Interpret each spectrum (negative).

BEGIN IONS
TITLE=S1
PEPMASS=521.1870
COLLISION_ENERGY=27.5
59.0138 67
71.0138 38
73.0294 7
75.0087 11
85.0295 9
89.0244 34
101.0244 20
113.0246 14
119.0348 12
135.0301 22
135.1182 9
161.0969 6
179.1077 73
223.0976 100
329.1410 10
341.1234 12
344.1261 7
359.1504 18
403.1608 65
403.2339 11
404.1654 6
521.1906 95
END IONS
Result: C22H33O14-; most likely C22H34O14 as [M-H]-. No structure assigned. Confidence 0.90.
Peaks: 521.1906: C22H33O14- precursor | 403.1608: C18H27O10- | 359.1504: C20H23O6- | 329.1410: C19H21O5- | 223.0976: C12H15O4- | 179.1077: C11H15O2- | 161.0969: C11H13O- | 135.1182: C10H15- | 135.0301: C4H7O5- | 119.0348: C4H7O4- | 113.0246: C5H5O3- | 101.0244: C4H5O3- | 89.0244: C3H5O3- | 85.0295: C4H5O2- | 75.0087: C2H3O3- | 73.0294: C3H5O2- | 71.0138: C3H3O2- | 59.0138: C2H3O2-

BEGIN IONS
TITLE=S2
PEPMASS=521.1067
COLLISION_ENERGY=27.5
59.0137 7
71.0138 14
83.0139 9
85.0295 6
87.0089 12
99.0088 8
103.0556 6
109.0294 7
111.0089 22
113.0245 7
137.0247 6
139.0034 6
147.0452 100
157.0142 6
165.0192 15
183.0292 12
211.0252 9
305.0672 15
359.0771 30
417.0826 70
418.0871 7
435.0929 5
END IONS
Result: Best ion formula, uncertain: C21H26ClO13-. Confidence 0.63.
Peaks: 305.0672: C15H13O7- | 211.0252: C9H7O6- | 165.0192: C8H5O4- | 157.0142: C6H5O5- | 147.0452: C9H7O2- | 137.0247: C7H5O3- | 113.0245: C5H5O3- | 111.0089: C5H3O3- | 109.0294: C6H5O2- | 103.0556: C8H7- | 99.0088: C4H3O3- | 87.0089: C3H3O3- | 85.0295: C4H5O2- | 83.0139: C4H3O2- | 71.0138: C3H3O2- | 59.0137: C2H3O2-

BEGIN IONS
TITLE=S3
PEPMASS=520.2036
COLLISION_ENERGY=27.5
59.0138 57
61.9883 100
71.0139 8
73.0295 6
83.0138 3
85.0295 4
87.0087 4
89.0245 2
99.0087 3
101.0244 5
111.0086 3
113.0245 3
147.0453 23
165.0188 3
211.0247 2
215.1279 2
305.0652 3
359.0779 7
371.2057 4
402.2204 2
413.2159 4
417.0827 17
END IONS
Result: Small ions: 101.0244 C4H5O3-, 73.0295 C3H5O2-, 71.0139 C3H3O2-, 59.0138 C2H3O2-.

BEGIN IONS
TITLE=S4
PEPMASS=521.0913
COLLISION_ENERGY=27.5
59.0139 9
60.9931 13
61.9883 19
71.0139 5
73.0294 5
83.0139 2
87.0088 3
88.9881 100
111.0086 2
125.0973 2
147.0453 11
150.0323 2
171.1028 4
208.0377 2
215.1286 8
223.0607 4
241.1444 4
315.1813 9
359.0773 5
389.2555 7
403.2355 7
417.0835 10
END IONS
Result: Small ions: 73.0294 C3H5O2-, 59.0139 C2H3O2-.

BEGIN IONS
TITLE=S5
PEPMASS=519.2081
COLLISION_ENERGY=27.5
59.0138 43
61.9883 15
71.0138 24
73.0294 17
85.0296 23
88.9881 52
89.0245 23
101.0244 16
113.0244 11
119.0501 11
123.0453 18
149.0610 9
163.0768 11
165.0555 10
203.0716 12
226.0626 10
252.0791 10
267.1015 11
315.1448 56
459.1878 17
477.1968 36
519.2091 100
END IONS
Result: Best ion formula, uncertain: C23H35O13-. Confidence 0.63.
Peaks: 519.2091: C23H35O13- precursor | 459.1878: C21H31O11- | 315.1448: C15H23O7- | 252.0791: C16H12O3-• | 203.0716: C12H11O3- | 165.0555: C9H9O3- | 163.0768: C10H11O2- | 149.0610: C9H9O2- | 123.0453: C7H7O2- | 119.0501: C8H7O- | 113.0244: C5H5O3- | 101.0244: C4H5O3- | 89.0245: C3H5O3- | 88.9881: C2HO4- | 85.0296: C4H5O2- | 73.0294: C3H5O2- | 71.0138: C3H3O2- | 59.0138: C2H3O2-

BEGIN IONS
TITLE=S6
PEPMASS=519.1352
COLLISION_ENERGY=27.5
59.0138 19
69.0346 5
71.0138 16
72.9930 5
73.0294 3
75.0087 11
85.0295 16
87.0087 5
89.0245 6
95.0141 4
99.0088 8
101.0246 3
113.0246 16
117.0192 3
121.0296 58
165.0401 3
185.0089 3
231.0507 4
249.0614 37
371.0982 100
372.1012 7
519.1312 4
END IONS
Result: Best ion formula, uncertain: C21H27O15-. Confidence 0.80.
Peaks: 519.1312: C21H27O15- precursor | 371.0982: C16H19O10- | 249.0614: C9H13O8- | 231.0507: C9H11O7- | 121.0296: C7H5O2- | 113.0246: C5H5O3- | 99.0088: C4H3O3- | 89.0245: C3H5O3- | 87.0087: C3H3O3- | 85.0295: C4H5O2- | 75.0087: C2H3O3- | 72.9930: C2HO3- | 71.0138: C3H3O2- | 69.0346: C4H5O- | 59.0138: C2H3O2-

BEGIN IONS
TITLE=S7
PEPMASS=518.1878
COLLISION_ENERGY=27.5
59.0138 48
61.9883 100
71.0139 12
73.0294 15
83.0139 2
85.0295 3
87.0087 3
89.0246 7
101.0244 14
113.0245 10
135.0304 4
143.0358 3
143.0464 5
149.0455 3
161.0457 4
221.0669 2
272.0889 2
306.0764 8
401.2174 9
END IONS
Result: Best ion formula, uncertain: C22H32NO13-. Confidence 0.83.
Peaks: 161.0457: C6H9O5- | 113.0245: C5H5O3- | 101.0244: C4H5O3- | 89.0246: C3H5O3- | 73.0294: C3H5O2- | 71.0139: C3H3O2- | 59.0138: C2H3O2-

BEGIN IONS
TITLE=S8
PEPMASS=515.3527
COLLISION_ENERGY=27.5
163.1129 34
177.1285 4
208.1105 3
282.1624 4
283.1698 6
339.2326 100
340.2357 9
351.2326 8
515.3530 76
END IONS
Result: C35H47O3-; most likely C35H48O3 as [M-H]-. No structure assigned.

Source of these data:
Organism listed for the study: Euonymus alatus
Acquired on: Q Exactive
Project: Reference metabolome of Euonymus alatus, several tissues, redundant spectra removed
